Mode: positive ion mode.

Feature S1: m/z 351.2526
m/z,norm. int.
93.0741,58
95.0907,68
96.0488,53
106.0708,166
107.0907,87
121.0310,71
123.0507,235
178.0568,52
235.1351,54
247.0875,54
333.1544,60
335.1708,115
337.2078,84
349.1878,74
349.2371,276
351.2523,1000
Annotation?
Ion formula probably C19H36NaO4+. This ion alone may not settle the call. RT 6.8 min.

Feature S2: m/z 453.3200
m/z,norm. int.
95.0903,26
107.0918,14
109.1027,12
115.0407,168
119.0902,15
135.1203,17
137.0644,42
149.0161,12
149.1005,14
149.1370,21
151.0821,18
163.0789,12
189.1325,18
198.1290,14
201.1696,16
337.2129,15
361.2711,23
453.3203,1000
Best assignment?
Ion C24H46NaO6+, likely [M+Na]+ of C24H46O6; structure open. This scan alone may not settle the call. RT 6.9 min.
Peaks:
109.1027 = C8H13+
115.0407 = C5H7O3+
361.2711 = C21H38NaO3+ (loss of C3H8O3)
453.3203 = C24H46NaO6+ precursor

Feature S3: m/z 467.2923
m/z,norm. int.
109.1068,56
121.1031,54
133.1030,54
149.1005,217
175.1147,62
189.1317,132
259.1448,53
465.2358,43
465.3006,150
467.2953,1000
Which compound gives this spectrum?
No annotation. RT 7.0 min.

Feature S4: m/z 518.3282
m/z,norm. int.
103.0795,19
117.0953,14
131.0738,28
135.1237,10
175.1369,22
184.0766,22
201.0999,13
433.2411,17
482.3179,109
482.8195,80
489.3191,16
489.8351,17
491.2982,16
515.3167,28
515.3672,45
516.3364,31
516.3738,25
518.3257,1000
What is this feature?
Ion formula probably C26H49NO7P+. This scan alone may not settle the call. RT 7.1 min.

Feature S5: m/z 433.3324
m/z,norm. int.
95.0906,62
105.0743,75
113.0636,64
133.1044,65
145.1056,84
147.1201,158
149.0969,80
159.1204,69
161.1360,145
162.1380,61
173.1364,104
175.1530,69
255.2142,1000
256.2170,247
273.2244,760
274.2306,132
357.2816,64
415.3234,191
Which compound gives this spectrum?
Ion formula probably C27H45O4+. This scan alone may not settle the call. RT 7.2 min.
Chance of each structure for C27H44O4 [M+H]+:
CC1COC(C2(O)OC3CC4C5CCC6CC(O)CCC6(C)C5CCC4(C)C3C2C)C1 (0.17)
CC1COC2(OC3CC4C5CCC6CC(O)CCC6(C)C5CCC4(C)C3C2C)C(O)C1 (0.04)
Barbourgenin, CC1C2C(CC3C4CCC5CC(O)CCC5(C)C4CCC32C)OC12CCC(CO)CO2 (0.04)
something else (0.75)
Peaks:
149.0969 = C10H13O+
255.2142 = C19H27+
273.2244 = C19H29O+
357.2816 = C24H37O2+ (loss of C3H8O2)
415.3234 = C27H43O3+ (loss of H2O)

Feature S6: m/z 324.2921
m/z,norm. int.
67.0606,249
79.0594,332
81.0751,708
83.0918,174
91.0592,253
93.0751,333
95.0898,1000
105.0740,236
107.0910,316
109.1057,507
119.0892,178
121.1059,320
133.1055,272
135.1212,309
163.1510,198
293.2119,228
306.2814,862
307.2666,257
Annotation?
Ion formula probably C20H38NO2+. This scan alone may not settle the call. Some main peaks are unassigned, so the spectrum may be mixed. RT 7.3 min.

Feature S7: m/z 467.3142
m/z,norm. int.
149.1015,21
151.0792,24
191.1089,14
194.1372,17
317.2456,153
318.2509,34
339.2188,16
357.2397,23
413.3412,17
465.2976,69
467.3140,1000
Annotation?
Ion formula probably C28H44NaO4+. This scan alone may not settle the call. RT 7.3 min.

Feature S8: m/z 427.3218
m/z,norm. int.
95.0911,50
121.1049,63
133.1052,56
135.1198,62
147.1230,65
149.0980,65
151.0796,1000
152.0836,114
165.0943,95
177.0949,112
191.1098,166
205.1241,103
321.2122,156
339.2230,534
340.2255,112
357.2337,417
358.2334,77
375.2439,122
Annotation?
Ion formula probably C28H43O3+. Some main peaks are unassigned, so the spectrum may be mixed. RT 7.3 min.

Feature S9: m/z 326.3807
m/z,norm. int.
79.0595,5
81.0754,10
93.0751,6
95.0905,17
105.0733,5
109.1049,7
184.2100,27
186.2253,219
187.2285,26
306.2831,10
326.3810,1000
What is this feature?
Ion formula probably C22H48N+. This scan alone may not settle the call. RT 7.4 min.

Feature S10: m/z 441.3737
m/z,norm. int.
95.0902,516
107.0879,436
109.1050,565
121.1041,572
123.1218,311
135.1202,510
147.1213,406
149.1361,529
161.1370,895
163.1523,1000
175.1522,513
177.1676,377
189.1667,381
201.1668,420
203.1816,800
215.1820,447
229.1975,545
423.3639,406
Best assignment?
Composition C30H49O2+; not identified further. This scan alone may not settle the call. Some main peaks are unassigned, so the spectrum may be mixed. RT 7.6 min.

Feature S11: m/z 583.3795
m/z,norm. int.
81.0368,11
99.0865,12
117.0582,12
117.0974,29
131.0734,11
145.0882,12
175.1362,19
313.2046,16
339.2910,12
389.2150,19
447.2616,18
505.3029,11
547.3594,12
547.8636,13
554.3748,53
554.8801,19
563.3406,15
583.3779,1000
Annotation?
Precursor loses 2 H2O to 547.3594. RT 7.8 min.

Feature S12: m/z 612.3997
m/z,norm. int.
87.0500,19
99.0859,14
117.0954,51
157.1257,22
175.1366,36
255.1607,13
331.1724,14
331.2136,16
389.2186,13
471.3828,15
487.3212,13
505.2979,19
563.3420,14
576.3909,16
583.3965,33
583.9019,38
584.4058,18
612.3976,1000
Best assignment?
Precursor loses CO to 584.4058, C2H8NO4P to 471.3828. RT 8.0 min.

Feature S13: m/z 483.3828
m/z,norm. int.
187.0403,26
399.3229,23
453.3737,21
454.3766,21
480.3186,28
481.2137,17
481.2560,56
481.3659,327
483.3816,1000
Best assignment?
Ion formula probably C30H52NaO3+. This scan alone may not settle the call. RT 8.2 min.

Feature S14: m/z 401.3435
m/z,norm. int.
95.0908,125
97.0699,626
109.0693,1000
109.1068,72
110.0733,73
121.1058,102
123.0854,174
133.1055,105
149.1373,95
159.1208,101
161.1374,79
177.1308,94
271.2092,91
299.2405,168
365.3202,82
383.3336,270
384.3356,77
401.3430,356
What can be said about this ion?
Ion C27H45O2+, likely [M+H]+ of C27H44O2; structure open. Some main peaks are unassigned, so the spectrum may be mixed. RT 8.2 min.

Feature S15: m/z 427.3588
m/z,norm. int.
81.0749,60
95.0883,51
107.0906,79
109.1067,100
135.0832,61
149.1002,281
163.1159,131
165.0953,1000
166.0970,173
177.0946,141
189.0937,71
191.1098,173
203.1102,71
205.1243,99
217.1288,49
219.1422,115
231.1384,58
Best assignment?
Composition C29H47O2+; not identified further. This scan alone may not settle the call. Some main peaks are unassigned, so the spectrum may be mixed. RT 8.3 min.

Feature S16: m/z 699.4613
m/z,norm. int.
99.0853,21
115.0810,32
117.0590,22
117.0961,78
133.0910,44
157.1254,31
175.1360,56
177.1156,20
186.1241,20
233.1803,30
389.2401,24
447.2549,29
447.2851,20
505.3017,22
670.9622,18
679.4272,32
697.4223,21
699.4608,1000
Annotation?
Unknown. RT 8.6 min.

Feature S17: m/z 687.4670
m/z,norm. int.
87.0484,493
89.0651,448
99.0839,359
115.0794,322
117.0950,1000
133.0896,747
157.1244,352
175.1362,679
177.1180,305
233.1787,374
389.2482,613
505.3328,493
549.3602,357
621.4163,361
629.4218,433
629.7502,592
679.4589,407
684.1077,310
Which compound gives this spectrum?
No annotation. RT 8.9 min.

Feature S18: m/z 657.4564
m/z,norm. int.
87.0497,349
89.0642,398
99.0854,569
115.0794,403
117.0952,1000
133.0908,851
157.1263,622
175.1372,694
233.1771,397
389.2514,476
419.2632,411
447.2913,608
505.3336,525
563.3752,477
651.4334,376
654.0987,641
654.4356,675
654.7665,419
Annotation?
Ion formula probably C34H66NaO10+. This spectrum alone may not be enough to confirm it. Some main peaks are unassigned, so the spectrum may be mixed. RT 9.6 min.

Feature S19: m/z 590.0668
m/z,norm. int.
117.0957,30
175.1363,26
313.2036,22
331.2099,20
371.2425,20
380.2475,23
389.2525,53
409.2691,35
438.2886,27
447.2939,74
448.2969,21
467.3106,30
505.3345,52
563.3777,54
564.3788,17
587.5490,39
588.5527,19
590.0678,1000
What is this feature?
Likely inorganic or metal-containing ion. This scan alone may not settle the call. RT 10.1 min.

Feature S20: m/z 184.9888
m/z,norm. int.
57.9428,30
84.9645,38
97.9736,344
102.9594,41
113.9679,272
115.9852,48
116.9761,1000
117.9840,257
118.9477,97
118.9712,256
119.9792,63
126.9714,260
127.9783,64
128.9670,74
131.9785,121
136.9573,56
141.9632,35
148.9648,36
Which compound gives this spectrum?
Likely inorganic or metal-containing ion. RT 12.5 min.

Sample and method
Source: Mus musculus
MS platform: impact
Study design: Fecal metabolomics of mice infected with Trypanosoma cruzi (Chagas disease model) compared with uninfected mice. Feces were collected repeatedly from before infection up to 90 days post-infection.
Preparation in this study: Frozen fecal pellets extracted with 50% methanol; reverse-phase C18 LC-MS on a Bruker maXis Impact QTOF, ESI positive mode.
Infection phase: post
Latitude and longitude as deposited: 32.84 N, 117.26 W
Extract: 50% methanol
Health: healthy
Time: day 90 post-infection
Material: feces
Method: LC-MS C18 positive ESI, maXis Impact
Treatment: uninfected control
Tags: Chagas, fecal, Trypanosoma cruzi
Accession: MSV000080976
